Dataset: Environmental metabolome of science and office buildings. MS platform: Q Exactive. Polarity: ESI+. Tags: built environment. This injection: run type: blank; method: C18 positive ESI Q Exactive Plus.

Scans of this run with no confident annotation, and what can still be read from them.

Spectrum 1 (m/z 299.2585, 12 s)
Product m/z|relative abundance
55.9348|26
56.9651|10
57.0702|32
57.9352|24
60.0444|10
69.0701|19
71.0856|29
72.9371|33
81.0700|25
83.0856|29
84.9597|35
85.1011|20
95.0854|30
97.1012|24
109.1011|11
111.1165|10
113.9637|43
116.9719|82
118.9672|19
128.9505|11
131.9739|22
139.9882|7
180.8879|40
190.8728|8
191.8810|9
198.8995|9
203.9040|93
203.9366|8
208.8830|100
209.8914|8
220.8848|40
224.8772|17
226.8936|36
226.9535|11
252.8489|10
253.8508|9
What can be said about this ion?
Ion formula probably C18H35O3+. A better scan would help confirm this. Some main peaks are unassigned, so the spectrum may be mixed.

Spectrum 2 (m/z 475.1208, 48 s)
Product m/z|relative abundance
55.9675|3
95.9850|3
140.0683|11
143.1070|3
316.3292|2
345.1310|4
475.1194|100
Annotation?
The ion is C21H24NaO11+. This ion alone may not settle the call.

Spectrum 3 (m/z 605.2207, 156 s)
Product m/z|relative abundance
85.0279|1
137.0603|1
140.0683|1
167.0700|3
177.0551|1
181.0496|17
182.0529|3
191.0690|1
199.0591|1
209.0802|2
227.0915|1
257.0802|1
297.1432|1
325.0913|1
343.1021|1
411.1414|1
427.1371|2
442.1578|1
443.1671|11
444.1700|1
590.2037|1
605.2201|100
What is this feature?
Ion C28H38NaO13+, likely [M+Na]+ of C28H38O13; structure open. A better scan would help confirm this.
Annotated peaks: 605.2201 = C28H38NaO13+ (precursor); 443.1671 = C22H28NaO8+; 427.1371 = C21H24NaO8+; 411.1414 = C21H24NaO7+; 325.0913 = C15H17O8+; 227.0915 = C11H15O5+; 209.0802 = C11H13O4+; 199.0591 = C9H11O5+; 181.0496 = C9H9O4+; 177.0551 = C10H9O3+; 167.0700 = C9H11O3+; 137.0603 = C8H9O2+
Structure candidates for C28H38O13 [M+Na]+, most likely first: 0.11 COc1cc(C2c3cc(OC)c(OC4OC(CO)C(O)C(O)C4O)c(OC)c3CC(CO)C2CO)cc(OC)c1O; 0.03 COc1cc(C2CC(CO)C(Cc3cc(OC)c(OC4OC(CO)C(O)C(O)C4O)c(OC)c3)O2)cc(OC)c1O; 0.03 Tortoside B (Manglieside E), COc1cc(C2OCC(Cc3cc(OC)c(OC4OC(CO)C(O)C(O)C4O)c(OC)c3)C2CO)cc(OC)c1O; 0.83 not listed

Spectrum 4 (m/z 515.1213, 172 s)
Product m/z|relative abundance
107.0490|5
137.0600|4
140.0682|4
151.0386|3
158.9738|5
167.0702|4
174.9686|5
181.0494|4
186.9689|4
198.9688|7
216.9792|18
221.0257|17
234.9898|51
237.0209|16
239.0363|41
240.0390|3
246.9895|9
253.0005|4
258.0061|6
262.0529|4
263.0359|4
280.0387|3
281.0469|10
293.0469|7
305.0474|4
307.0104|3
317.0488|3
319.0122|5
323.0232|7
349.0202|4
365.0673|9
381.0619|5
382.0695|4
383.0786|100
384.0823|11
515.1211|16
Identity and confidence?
Precursor loses C5H8O4 to 383.0786. Small ions: 107.0490 C7H7O+.

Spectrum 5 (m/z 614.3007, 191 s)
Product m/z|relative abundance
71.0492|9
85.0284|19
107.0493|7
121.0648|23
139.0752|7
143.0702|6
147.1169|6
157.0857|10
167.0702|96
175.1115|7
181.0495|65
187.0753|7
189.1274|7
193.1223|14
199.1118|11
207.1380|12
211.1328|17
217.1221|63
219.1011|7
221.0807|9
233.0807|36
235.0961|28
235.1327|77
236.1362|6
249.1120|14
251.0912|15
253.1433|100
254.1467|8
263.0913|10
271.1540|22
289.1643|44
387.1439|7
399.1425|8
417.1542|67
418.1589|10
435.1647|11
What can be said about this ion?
[M+NH4]+ of C26H44O15; a weak lead is CC(CC=CCC(C)C(CC(=O)O)OC1OC(COC2OC(C)C(O)C(O)C2O)C(O)C(O)C1O)C(O)CC(=O)O or something close to it.
Annotated peaks: 289.1643 = C14H25O6+; 271.1540 = C14H23O5+; 263.0913 = C14H15O5+; 253.1433 = C14H21O4+; 251.0912 = C13H15O5+; 249.1120 = C14H17O4+; 235.1327 = C14H19O3+; 235.0961 = C13H15O4+; 233.0807 = C13H13O4+; 221.0807 = C12H13O4+; 219.1011 = C13H15O3+; 217.1221 = C14H17O2+; 211.1328 = C12H19O3+; 207.1380 = C13H19O2+; 199.1118 = C14H15O+; 193.1223 = C12H17O2+; 189.1274 = C13H17O+; 187.0753 = C12H11O2+; 181.0495 = C9H9O4+; 175.1115 = C12H15O+; 167.0702 = C9H11O3+; 157.0857 = C8H13O3+; 147.1169 = C11H15+; 143.0702 = C7H11O3+; 139.0752 = C8H11O2+; 121.0648 = C8H9O+; 107.0493 = C7H7O+; 85.0284 = C4H5O2+; 71.0492 = C4H7O+
Structure candidates for C26H44O15 [M+NH4]+, most likely first: 0.12 CC(CC=CCC(C)C(CC(=O)O)OC1OC(COC2OC(C)C(O)C(O)C2O)C(O)C(O)C1O)C(O)CC(=O)O; 0.88 not listed

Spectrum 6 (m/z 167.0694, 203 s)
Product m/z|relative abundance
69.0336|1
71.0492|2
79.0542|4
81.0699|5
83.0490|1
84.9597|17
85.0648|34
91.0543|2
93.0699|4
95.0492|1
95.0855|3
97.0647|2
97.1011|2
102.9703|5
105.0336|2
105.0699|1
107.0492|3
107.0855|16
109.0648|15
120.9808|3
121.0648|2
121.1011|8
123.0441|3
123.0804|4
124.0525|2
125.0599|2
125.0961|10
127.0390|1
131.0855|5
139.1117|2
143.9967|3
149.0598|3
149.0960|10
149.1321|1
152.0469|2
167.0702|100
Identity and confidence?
Ion C9H11O3+, likely [M+H]+ of C9H10O3; structure open.
Annotated peaks: 167.0702 = C9H11O3+ (precursor); 149.0598 = C9H9O2+ (H2O lost); 125.0599 = C7H9O2+ (C2H2O lost); 123.0804 = C8H11O+ (CO2 lost); 123.0441 = C7H7O2+ (C2H4O lost); 121.0648 = C8H9O+ (CH2O2 lost); 109.0648 = C7H9O+ (C2H2O2 lost); 107.0492 = C7H7O+ (C2H4O2 lost); 105.0336 = C7H5O+ (C2H6O2 lost); 97.0647 = C6H9O+ (C3H2O2 lost); 95.0855 = C7H11+ (C2O3 lost); 93.0699 = C7H9+ (C2H2O3 lost); 91.0543 = C7H7+ (C2H4O3 lost); 85.0648 = C5H9O+ (C4H2O2 lost); 81.0699 = C6H9+ (C3H2O3 lost); 79.0542 = C6H7+ (C3H4O3 lost); 71.0492 = C4H7O+ (C5H4O2 lost); 69.0336 = C4H5O+ (C5H6O2 lost)

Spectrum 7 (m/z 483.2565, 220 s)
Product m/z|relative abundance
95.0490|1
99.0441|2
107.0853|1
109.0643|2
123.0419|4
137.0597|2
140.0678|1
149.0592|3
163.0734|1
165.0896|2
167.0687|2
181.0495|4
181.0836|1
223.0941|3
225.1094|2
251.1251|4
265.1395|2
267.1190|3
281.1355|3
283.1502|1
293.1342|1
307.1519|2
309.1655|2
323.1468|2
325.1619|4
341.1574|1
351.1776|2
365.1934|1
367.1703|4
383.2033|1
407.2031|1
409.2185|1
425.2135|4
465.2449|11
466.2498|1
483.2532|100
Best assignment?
Precursor loses H2O to 465.2449. Small ions: 109.0643 C7H9O+, 107.0853 C8H11+, 99.0441 C5H7O2+, 95.0490 C6H7O+.

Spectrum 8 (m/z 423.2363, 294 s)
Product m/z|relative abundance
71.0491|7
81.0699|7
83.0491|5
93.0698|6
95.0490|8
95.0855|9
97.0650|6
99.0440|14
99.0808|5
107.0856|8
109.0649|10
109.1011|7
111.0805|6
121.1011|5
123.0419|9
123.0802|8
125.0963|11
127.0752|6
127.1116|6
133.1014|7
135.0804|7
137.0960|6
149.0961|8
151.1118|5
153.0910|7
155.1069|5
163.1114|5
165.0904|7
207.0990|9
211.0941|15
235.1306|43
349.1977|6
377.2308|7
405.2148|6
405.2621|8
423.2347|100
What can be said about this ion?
Ion C21H36NaO7+, likely [M+Na]+ of C21H36O7; structure open.
Annotated peaks: 423.2347 = C21H36NaO7+ (precursor); 377.2308 = C20H34NaO5+ (CH2O2 lost); 349.1977 = C18H30NaO5+ (C3H6O2 lost); 235.1306 = C12H20NaO3+; 211.0941 = C9H16NaO4+; 207.0990 = C10H16NaO3+; 165.0904 = C10H13O2+; 163.1114 = C11H15O+; 155.1069 = C9H15O2+; 153.0910 = C9H13O2+; 151.1118 = C10H15O+; 149.0961 = C10H13O+; 137.0960 = C9H13O+; 135.0804 = C9H11O+; 133.1014 = C10H13+; 127.1116 = C8H15O+; 127.0752 = C7H11O2+; 123.0802 = C8H11O+; 123.0419 = C5H8NaO2+; 111.0805 = C7H11O+; 109.1011 = C8H13+; 109.0649 = C7H9O+; 107.0856 = C8H11+; 99.0808 = C6H11O+; 99.0440 = C5H7O2+; 97.0650 = C6H9O+; 95.0855 = C7H11+; 95.0490 = C6H7O+; 93.0698 = C7H9+; 83.0491 = C5H7O+; 81.0699 = C6H9+; 71.0491 = C4H7O+
